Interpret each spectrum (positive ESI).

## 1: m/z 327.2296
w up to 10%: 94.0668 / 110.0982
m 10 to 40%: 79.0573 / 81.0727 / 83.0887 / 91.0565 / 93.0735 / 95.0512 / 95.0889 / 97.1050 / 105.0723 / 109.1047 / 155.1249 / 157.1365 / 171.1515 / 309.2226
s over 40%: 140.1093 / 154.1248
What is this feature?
No annotation. RT 145 s.

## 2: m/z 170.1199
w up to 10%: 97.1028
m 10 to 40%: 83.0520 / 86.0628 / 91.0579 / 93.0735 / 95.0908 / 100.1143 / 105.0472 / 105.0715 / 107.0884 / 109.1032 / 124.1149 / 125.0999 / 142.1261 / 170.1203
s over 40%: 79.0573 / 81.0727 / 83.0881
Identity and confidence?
Mass differences fit CO to 142.1261, CH2O2 to 124.1149, C3H9NO2 to 79.0573. RT 144 s.

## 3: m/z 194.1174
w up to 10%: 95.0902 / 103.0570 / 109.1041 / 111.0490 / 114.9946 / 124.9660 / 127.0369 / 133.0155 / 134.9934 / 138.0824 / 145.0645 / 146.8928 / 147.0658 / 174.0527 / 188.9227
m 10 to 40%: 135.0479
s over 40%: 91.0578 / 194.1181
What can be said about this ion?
Best ion formula, uncertain: C11H16NO2+. RT 146 s.

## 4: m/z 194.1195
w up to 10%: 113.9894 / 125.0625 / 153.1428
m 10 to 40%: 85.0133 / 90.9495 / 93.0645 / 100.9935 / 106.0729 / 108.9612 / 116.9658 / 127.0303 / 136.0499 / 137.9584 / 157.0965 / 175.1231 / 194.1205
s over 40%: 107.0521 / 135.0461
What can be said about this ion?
Mass differences fit C3H9N to 135.0461. RT 138 s.

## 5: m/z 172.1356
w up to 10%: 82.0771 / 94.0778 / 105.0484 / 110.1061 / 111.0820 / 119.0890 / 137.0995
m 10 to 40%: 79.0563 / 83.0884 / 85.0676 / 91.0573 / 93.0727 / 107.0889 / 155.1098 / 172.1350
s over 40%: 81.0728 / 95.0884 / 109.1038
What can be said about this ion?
Mass differences fit NH3 to 155.1098, C3H9NO2 to 81.0728. Small ions: 111.0820 C7H11O+. RT 145 s.

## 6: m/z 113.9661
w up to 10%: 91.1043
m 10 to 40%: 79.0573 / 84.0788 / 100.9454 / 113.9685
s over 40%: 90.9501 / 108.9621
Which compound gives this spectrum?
Reads as iron adduct ion (FeC2H4NO+). RT 141 s.

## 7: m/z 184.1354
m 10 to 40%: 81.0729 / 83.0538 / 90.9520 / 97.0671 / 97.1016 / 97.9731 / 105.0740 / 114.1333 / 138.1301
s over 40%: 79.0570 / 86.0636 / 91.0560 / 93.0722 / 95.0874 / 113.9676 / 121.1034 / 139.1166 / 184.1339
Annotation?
Mass differences fit CH2O2 to 138.1301, C3H9NO2 to 93.0722. Small ions: 97.1016 C7H13+. RT 146 s.

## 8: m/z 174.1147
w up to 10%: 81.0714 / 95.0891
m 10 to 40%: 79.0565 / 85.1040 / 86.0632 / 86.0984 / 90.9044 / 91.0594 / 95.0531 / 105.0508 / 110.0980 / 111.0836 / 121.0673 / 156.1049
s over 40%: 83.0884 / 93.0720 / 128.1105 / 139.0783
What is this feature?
Mass differences fit H2O to 156.1049, H2O + NH3 to 139.0783, CH2O2 to 128.1105, CH2O2 + H2O to 110.0980. Small ions: 110.0980 C7H12N+. RT 141 s.

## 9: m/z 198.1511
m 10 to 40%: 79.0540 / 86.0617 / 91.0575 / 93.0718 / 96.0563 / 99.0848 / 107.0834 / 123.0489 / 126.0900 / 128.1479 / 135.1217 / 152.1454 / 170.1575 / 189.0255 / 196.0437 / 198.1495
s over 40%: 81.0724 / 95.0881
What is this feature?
Mass differences fit CO to 170.1575, CH2O2 to 152.1454. RT 150 s.

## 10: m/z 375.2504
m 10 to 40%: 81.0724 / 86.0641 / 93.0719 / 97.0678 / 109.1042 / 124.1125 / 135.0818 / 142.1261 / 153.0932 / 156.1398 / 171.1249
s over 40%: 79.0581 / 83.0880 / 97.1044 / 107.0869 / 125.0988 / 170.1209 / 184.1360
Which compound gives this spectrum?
Small ions: 156.1398 C9H18NO+, 135.0818 C9H11O+, 124.1125 C8H14N+, 107.0869 C8H11+. RT 144 s.

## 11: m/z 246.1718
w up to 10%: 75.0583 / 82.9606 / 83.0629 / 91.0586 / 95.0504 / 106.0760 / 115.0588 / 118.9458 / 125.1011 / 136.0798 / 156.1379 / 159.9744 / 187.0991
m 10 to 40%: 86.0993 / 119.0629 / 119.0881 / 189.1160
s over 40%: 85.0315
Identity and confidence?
Not annotated. RT 142 s.

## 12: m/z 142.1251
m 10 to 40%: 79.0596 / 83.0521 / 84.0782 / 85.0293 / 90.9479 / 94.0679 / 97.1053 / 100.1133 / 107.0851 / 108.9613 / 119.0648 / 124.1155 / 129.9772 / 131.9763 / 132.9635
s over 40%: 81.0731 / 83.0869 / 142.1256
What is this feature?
Mass differences fit H2O to 124.1155, C3H9N to 83.0521. Small ions: 100.1133 C6H14N+, 83.0869 C6H11+. RT 144 s.

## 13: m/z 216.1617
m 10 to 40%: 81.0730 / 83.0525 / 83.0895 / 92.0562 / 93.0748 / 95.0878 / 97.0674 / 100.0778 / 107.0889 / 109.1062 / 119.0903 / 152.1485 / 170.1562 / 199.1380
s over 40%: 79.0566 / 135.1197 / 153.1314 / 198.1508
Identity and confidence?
Mass differences fit H2O to 198.1508, CH2O2 to 170.1562. RT 150 s.

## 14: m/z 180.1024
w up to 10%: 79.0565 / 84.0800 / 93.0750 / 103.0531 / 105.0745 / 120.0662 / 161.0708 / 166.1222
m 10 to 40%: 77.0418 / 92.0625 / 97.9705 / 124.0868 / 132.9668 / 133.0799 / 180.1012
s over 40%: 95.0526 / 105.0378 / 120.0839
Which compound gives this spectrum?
Best ion formula, uncertain: C10H14NO2+. Much of the strong signal is not assigned to this ion. RT 141 s.

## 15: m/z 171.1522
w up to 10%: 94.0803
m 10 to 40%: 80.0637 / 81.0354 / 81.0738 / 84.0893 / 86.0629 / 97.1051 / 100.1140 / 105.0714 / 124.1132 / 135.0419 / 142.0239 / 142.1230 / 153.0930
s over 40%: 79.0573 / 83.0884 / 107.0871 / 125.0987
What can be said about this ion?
Small ions: 124.1132 C8H14N+. RT 142 s.

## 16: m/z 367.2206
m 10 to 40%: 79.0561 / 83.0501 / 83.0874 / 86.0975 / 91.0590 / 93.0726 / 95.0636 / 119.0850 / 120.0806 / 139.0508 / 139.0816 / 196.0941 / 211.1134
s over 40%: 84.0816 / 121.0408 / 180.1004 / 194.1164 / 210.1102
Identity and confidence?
Small ions: 86.0975 C5H12N+, 84.0816 C5H10N+, 83.0501 C5H7O+. RT 143 s.

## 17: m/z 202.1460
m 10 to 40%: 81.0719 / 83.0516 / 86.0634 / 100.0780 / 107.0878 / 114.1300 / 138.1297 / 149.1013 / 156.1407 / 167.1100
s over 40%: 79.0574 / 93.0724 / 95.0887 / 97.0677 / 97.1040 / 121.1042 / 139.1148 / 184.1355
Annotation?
Mass differences fit H2O to 184.1355, H2O + NH3 to 167.1100, CH2O2 to 156.1407, CH2O2 + H2O to 138.1297. RT 145 s.

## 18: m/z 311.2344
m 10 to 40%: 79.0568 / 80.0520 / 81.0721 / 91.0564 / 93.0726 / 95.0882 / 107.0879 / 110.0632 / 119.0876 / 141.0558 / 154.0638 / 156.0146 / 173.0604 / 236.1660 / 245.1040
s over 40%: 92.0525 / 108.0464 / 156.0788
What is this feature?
Not annotated. RT 149 s.

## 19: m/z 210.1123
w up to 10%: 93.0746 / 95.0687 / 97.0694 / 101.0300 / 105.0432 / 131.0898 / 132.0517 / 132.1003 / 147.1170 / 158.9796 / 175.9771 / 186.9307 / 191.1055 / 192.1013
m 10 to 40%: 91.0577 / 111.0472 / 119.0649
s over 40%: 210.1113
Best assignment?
Likely formula C11H15NO3 ([M+H]+, ion C11H16NO3+). RT 144 s.

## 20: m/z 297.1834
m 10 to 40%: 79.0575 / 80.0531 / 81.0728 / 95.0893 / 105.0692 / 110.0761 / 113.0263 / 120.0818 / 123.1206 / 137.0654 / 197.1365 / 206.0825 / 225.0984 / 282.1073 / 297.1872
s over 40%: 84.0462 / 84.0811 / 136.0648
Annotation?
Small ions: 120.0818 C8H10N+, 84.0811 C5H10N+. RT 137 s.

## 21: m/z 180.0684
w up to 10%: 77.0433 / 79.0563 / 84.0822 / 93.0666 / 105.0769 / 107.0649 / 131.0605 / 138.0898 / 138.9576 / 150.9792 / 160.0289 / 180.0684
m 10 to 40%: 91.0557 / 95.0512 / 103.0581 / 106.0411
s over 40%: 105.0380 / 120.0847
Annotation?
Small ions: 84.0822 C5H10N+. Candidate ion formulas, none certain: C6H14NO3S+, score 0.32. RT 140 s.

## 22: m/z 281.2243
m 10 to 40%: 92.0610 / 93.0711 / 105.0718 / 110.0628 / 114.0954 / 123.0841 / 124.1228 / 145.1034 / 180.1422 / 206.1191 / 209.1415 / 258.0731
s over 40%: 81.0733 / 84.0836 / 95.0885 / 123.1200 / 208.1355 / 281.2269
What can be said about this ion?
Small ions: 93.0711 C7H9+. RT 145 s.

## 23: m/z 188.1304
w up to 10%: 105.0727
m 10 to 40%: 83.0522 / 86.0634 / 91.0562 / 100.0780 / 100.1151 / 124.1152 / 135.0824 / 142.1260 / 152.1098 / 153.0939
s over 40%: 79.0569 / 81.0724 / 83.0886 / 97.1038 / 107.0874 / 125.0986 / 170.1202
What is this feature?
Mass differences fit H2O to 170.1202, H2O + NH3 to 153.0939, CH2O2 to 142.1260, CH2O2 + H2O to 124.1152. RT 142 s.

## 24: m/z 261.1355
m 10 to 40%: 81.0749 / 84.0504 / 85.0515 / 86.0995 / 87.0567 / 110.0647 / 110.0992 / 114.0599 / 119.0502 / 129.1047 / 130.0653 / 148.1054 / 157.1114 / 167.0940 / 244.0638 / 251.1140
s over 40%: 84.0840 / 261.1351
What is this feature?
Small ions: 130.0653 C9H8N+, 87.0567 C3H7N2O+. RT 140 s.

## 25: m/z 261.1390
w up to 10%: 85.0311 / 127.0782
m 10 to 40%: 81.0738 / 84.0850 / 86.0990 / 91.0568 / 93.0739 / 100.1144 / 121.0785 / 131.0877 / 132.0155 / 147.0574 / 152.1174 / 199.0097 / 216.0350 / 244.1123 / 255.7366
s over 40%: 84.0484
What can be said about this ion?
Mass differences fit NH3 to 244.1123. RT 139 s.

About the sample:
MS platform: maXis
Run type: pooled QC
Study: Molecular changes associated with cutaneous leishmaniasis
